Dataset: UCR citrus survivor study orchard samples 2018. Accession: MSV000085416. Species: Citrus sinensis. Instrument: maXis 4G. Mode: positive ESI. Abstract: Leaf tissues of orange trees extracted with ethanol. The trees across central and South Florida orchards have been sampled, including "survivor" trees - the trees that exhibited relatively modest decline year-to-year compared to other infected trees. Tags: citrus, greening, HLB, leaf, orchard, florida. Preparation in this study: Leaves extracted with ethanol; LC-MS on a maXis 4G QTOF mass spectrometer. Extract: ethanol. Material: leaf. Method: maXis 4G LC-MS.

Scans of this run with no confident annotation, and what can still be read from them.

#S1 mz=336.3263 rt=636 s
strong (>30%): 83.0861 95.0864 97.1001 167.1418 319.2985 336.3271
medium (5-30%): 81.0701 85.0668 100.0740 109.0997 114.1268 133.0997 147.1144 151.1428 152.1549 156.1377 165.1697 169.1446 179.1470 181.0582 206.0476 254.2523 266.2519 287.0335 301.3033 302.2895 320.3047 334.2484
Ion formula probably C22H42NO+.

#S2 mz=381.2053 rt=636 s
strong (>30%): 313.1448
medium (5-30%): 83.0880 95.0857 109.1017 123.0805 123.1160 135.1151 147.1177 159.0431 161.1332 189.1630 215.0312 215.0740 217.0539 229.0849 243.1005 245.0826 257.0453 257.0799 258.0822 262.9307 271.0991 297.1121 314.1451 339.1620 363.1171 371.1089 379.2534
Ion formula probably C24H29O4+. A better scan would help confirm this.
Possible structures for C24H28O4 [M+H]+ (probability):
  15% Ponfolin, C=CC(C)(C)Oc1c2c(c(C(C)(C)C=C)c3oc(=O)ccc13)OC(C)(C)C=C2
  6% C=CC(C)(CCC=C(C)C)c1c2c(c(O)c3ccc(=O)oc13)C=CC(C)(C)O2
  5% Kinocoumarin, C=CC(C)(C)C1=Cc2c(c(C(C)(C)C=C)c3oc(=O)ccc3c2O)OC1(C)C
  74% not listed
Peak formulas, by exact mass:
  313.1448 = C19H21O4+ (loss of C5H8)
  297.1121 = C18H17O4+ (loss of C6H12)
  189.1630 = C14H21+ (loss of C10H8O4)
  161.1332 = C12H17+
  147.1177 = C11H15+
  123.1160 = C9H15+
  123.0805 = C8H11O+
  109.1017 = C8H13+
  95.0857 = C7H11+

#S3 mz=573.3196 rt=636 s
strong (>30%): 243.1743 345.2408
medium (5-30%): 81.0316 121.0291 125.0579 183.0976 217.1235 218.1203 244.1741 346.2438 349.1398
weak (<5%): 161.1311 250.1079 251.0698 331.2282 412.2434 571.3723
Ion formula probably C34H46NaO6+.
Peak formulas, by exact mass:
  349.1398 = C20H22NaO4+
  345.2408 = C20H34NaO3+
  331.2282 = C21H31O3+
  251.0698 = C16H11O3+
  243.1743 = C17H23O+
  217.1235 = C14H17O2+
  125.0579 = C5H10NaO2+
  121.0291 = C7H5O2+
  81.0316 = C3H6NaO+

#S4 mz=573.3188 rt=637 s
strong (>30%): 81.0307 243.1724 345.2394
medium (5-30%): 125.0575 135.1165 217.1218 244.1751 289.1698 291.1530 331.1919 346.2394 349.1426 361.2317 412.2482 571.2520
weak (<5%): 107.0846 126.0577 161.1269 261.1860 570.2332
Ion formula probably C34H46NaO6+.
Peak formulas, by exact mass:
  345.2394 = C20H34NaO3+
  331.1919 = C20H27O4+
  261.1860 = C17H25O2+
  243.1724 = C15H24NaO+
  217.1218 = C14H17O2+
  135.1165 = C10H15+
  125.0575 = C5H10NaO2+
  81.0307 = C3H6NaO+

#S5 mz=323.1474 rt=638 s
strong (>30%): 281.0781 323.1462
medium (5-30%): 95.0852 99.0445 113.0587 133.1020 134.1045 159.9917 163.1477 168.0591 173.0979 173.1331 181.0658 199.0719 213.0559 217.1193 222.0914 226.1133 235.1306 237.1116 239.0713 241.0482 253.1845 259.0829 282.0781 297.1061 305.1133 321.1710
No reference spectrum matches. Formula: undetermined. Low-mass fragments fit 173.1331 C13H17+, 163.1477 C12H19+, 133.1020 C10H13+, 99.0445 C5H7O2+, 95.0852 C7H11+.

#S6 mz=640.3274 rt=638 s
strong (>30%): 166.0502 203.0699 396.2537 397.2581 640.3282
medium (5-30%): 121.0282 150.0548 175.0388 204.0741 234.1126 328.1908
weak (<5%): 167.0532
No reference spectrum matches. Formula candidates: C39H46NO7+ 0.34; C31H50N3O9S+ 0.14.

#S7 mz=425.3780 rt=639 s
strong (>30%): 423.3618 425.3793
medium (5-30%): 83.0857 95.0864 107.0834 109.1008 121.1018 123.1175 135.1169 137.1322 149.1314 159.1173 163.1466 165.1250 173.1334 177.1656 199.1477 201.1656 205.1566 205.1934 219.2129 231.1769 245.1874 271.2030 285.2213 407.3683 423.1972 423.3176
Composition C30H49O+; not identified further. A better scan would help confirm this.

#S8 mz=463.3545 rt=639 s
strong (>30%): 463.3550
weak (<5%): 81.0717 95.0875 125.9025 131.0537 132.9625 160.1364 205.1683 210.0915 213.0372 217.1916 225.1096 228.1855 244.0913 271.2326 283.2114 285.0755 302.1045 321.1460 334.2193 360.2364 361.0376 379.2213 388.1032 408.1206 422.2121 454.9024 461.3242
Ion formula probably C30H48NaO2+. This ion alone may not settle the call.

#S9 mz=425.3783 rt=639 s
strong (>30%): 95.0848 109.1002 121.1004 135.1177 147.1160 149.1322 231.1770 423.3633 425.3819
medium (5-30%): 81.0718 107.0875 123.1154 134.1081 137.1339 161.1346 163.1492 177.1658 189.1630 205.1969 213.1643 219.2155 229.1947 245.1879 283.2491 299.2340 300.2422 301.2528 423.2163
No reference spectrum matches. Formula: undetermined. Low-mass fragments fit 149.1322 C11H17+, 135.1177 C10H15+.

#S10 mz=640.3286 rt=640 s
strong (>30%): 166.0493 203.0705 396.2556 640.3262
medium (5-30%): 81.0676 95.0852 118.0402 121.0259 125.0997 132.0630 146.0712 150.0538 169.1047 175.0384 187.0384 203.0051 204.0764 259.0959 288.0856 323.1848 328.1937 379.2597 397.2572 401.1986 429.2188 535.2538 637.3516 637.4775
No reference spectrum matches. Formula: undetermined. Low-mass fragments fit 146.0712 C8H8N3+, 118.0402 C6H4N3+, 95.0852 C7H11+.

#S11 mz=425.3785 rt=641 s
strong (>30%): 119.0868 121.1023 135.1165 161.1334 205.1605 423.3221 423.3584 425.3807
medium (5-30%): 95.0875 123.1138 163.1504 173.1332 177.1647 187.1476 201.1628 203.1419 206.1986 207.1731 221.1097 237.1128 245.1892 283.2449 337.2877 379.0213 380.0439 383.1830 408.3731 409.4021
Ion formula probably C30H49O+.

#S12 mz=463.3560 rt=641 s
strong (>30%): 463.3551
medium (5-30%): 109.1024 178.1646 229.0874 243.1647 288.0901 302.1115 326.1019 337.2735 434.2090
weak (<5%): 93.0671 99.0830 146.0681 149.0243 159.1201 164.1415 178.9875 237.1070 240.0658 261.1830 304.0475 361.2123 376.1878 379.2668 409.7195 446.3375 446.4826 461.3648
Composition C30H48NaO2+; not identified further. This ion alone may not settle the call.

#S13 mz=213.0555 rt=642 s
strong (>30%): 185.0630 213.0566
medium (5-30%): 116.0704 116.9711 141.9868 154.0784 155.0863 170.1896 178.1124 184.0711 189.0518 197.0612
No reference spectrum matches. Formula: undetermined. Low-mass fragments fit 116.0704 C5H10NO2+.

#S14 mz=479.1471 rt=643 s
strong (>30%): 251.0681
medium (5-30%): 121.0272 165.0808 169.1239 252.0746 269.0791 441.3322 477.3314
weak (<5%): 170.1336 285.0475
Ion formula probably C28H24NaO6+. Likely class: Pyrans.
Peak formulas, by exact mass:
  269.0791 = C14H14NaO4+
  251.0681 = C14H12NaO3+

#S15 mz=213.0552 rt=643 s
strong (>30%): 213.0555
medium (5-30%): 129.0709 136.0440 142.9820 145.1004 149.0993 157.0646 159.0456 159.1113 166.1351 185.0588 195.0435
Ion formula probably C13H9O3+. May be an in-source fragment.

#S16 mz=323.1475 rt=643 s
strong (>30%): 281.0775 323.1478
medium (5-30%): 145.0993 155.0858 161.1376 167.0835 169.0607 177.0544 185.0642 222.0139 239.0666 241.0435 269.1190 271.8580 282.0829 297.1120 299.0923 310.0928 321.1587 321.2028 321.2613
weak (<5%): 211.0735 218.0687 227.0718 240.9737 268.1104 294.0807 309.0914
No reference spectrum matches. Formula: undetermined. Low-mass fragments fit 155.0858 C12H11+.

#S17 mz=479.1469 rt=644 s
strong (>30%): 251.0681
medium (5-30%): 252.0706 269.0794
Composition C28H24NaO6+; not identified further. A better scan would help confirm this.
Peak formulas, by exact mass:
  269.0794 = C14H14NaO4+
  251.0681 = C14H12NaO3+

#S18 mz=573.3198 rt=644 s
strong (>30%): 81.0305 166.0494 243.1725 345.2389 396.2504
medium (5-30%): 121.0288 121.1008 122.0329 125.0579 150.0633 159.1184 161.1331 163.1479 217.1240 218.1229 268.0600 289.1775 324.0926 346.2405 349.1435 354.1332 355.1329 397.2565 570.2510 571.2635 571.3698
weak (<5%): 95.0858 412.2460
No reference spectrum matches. Formula: undetermined. Low-mass fragments fit 163.1479 C12H19+, 161.1331 C12H17+, 121.1008 C9H13+.

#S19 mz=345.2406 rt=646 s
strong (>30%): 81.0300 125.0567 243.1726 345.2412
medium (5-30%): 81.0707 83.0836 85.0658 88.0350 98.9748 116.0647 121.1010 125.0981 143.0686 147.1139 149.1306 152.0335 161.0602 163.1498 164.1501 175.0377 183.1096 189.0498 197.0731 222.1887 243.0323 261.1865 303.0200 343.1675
Ion formula probably C20H34NaO3+.
